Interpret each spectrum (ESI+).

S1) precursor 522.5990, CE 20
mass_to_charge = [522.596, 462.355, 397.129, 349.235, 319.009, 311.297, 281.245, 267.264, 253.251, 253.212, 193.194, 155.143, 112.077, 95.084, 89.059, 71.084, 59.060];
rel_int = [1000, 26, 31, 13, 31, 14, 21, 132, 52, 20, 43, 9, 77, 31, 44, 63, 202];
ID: Fragments with one fitting formula: 89.059 C4H9O2+, 71.084 C5H11+, 59.060 C2H7N2+. Often a marker: 89.059 (polyethylene glycol unit); isomers are possible. No confident formula. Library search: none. RT 715 s.

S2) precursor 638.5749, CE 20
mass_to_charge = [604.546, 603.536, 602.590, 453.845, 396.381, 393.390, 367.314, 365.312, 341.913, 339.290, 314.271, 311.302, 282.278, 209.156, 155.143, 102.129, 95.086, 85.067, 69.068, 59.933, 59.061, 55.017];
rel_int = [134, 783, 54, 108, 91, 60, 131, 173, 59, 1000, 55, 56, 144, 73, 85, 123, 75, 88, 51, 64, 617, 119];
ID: Best ion formula, uncertain: C39H76NO5+. RT 717 s.
Fragment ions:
55.017 = C3H3O+
69.068 = C5H9+
95.086 = C7H11+
155.143 = C10H19O+
282.278 = C18H36NO+
314.271 = C18H36NO3+
339.290 = C21H39O3+
396.381 = C25H50NO2+
603.536 = C39H71O4+ (loss of H2O + NH3)

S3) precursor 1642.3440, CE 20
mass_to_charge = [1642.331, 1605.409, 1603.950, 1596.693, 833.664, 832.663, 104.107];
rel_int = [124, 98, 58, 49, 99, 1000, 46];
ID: Best ion formula, uncertain: C96H182N2NaO16+. Another ion of the same compound would help confirm this. Much of the strong signal is not assigned to this ion. RT 718 s.

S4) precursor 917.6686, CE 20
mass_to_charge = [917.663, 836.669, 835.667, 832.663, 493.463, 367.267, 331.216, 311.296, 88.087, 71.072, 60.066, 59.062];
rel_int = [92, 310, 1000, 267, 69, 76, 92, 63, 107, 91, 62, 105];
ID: Fragments with one fitting formula: 88.087 C3H10N3+, 59.062 C2H7N2+. No confident formula. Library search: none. RT 718 s.

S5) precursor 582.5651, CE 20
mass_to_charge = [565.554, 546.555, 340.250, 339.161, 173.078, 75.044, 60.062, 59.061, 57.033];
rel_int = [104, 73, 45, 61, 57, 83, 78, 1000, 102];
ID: Fragments with one fitting formula: 75.044 C3H7O2+, 59.061 C2H7N2+, 57.033 C3H5O+. No confident formula. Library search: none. RT 719 s.

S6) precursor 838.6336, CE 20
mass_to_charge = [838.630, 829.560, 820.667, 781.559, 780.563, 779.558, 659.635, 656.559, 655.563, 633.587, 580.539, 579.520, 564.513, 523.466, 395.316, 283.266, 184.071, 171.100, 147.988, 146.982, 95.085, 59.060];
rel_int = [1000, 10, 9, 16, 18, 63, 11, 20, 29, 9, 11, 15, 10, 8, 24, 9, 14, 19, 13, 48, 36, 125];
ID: Losses from the precursor: C3H9N to 779.558. Fragments with one fitting formula: 59.060 C2H7N2+. No confident formula. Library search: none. RT 719 s.

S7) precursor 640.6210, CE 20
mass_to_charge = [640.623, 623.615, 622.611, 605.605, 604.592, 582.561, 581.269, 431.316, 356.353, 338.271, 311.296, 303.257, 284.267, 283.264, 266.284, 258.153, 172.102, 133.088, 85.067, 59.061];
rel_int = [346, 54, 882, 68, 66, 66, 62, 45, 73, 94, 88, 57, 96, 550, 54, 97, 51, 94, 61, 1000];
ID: Best ion formula, uncertain: C40H82NO4+. RT 720 s.
Fragment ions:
266.284 = C18H36N+
283.264 = C18H35O2+
311.296 = C20H39O2+
356.353 = C22H46NO2+
622.611 = C40H80NO3+ (loss of H2O)
640.623 = C40H82NO4+ precursor

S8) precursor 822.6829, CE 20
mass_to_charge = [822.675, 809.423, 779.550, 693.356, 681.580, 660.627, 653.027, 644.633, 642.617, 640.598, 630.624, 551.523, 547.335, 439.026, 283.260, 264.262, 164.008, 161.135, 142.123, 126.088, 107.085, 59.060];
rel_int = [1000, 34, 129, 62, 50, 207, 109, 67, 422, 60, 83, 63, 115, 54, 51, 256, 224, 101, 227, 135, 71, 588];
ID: Losses from the precursor: C6H10O5 to 660.627, C6H12O6 to 642.617. Fragments with one fitting formula: 59.060 C2H7N2+. No confident formula. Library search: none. RT 722 s.

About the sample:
Organism listed for the study: Mesocricetus auratus
Instrument: Agilent 6545 QTOF
This injection: material: Brain; chromatography: Reversed phase; Agilent InfinityLab Poroshell 120 EC-C18 (100 x 3mm,2.7um)
Dataset: Advanced Lipidomics Using UHPLC-ESI-QTOF-MS/MS Reveals Novel Lipids in Hibernating Syrian Hamsters
